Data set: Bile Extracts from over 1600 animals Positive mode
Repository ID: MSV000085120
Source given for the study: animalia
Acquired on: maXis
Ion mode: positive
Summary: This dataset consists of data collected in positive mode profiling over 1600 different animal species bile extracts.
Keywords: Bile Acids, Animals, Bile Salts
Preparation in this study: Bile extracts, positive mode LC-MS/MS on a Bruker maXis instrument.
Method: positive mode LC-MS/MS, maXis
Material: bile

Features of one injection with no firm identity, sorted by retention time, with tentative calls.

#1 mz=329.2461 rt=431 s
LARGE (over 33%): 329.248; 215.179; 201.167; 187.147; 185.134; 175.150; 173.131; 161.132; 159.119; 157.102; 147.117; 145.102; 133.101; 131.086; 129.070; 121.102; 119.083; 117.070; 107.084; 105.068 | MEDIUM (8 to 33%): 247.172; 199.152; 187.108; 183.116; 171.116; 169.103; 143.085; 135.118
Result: The ion is C22H33O2+.

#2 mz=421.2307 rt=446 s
LARGE (over 33%): 421.231 [C18H39NaO7P+ (precursor)]; 321.140; 247.168 [C16H23O2+]; 221.052; 203.041; 201.163 [C15H21+]; 187.146; 177.163 [C13H21+]; 159.116 [C12H15+]; 146.983 [C4H4O4P+]; 145.102 | MEDIUM (8 to 33%): 335.172; 259.178; 233.154 [C15H21O2+]; 229.159 [C16H21O+]; 219.143; 215.145; 203.180 [C15H23+]; 202.165; 199.146; 189.163 [C14H21+]; 175.149; 173.135; 163.015; 149.132 [C11H17+]; 121.102; 119.086 [C9H11+]; 107.087
Result: Tentatively Tri(butoxyethyl)phosphate, CCCCOCCOP(=O)(OCCOCCCC)OCCOCCCC (C18H39O7P, [M+Na]+). Confidence 0.58.
Chance of each structure for C18H39O7P [M+Na]+: Tri(butoxyethyl)phosphate, CCCCOCCOP(=O)(OCCOCCCC)OCCOCCCC, p=0.58 | something else, p=0.42

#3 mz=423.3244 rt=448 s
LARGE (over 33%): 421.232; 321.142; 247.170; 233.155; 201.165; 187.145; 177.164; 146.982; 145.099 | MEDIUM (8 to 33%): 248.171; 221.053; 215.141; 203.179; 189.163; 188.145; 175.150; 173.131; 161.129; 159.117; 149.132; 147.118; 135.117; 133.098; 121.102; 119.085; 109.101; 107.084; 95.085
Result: The ion is C29H43O2+.

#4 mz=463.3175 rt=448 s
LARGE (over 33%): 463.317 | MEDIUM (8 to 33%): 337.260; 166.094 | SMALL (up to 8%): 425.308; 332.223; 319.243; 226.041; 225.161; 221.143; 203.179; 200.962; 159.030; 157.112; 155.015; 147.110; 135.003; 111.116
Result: The ion is C29H44NaO3+. This ion alone may not settle the call.

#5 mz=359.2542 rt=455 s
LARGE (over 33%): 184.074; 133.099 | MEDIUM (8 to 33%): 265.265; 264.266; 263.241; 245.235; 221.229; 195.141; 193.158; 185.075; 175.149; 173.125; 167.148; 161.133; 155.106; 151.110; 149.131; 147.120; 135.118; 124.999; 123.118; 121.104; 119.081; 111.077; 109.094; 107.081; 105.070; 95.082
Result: Fragments with one fitting formula: 161.133 C12H17+, 135.118 C10H15+, 123.118 C9H15+, 105.070 C8H9+.

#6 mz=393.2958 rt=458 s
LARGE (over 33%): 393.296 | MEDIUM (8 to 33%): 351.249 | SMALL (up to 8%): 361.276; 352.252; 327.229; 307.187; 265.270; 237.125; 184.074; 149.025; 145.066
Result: Best ion formula, uncertain: C24H41O4+. A better scan would help confirm this.

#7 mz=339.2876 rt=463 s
LARGE (over 33%): 251.237 [C17H31O+ (C4H8O2 lost)]; 183.137 [C11H19O2+]; 153.127 [C10H17O+] | MEDIUM (8 to 33%): 279.229; 252.242; 243.215; 184.139; 181.161; 169.157 [C11H21O+]; 135.115; 125.101; 123.116 [C9H15+]; 121.099; 109.100 [C8H13+]; 107.085 [C8H11+]; 95.084 | SMALL (up to 8%): 233.221; 177.157; 177.126 [C12H17O+]; 173.133 [C13H17+]; 170.160; 169.133; 151.147 [C11H19+]; 149.135; 141.128 [C9H17O+]; 131.083; 97.098; 97.060
Result: Best ion formula, uncertain: C21H39O3+. A better scan would help confirm this. Confidence 0.82.

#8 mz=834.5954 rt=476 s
LARGE (over 33%): 184.072 [C5H15NO4P+]; 146.982 | MEDIUM (8 to 33%): 834.606 [C48H85NO8P+ (precursor)]; 775.521 [C45H76O8P+ (C3H9N lost)]; 652.540; 651.532; 649.512 [C36H74O7P+]; 629.552 | SMALL (up to 8%): 832.582; 777.533; 776.606; 776.523; 774.496; 654.601; 654.515; 653.537; 652.611; 651.434; 650.522; 650.483; 648.514; 630.558; 628.535; 267.259; 208.000; 185.076; 164.990; 124.998
Result: Ion C48H85NO8P+, likely [M+H]+ of C48H84NO8P; structure open. A better scan would help confirm this. Confidence 0.85.
